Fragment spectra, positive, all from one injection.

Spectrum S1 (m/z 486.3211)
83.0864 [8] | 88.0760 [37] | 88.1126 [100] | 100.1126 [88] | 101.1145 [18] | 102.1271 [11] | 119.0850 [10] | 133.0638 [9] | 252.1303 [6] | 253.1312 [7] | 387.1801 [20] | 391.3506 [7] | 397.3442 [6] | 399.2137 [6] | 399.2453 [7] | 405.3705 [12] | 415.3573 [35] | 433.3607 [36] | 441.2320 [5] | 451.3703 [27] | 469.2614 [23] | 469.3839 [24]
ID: Fragments with one fitting formula: 119.0850 C9H11+, 102.1271 C6H16N+, 100.1126 C6H14N+, 88.1126 C5H14N+, 88.0760 C4H10NO+. No formula scored well. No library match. Eluted at 57 s.

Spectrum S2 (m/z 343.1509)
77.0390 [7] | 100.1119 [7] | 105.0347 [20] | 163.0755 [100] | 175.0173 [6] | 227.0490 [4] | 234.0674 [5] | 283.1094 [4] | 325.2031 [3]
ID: Tentative composition C18H24NaO5+. This scan alone may not settle the call. (p = 0.62). Eluted at 54 s.

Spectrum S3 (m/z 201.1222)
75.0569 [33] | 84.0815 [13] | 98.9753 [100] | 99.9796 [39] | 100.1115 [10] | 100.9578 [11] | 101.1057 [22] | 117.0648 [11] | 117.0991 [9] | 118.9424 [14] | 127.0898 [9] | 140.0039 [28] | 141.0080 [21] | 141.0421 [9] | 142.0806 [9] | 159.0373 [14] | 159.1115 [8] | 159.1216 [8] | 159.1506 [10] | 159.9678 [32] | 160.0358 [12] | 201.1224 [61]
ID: Fragments with one fitting formula: 117.0648 C4H9N2O2+, 100.1115 C6H14N+, 84.0815 C5H10N+. No formula scored well. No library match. Eluted at 9 s.

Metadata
Run type: pooled QC
Method: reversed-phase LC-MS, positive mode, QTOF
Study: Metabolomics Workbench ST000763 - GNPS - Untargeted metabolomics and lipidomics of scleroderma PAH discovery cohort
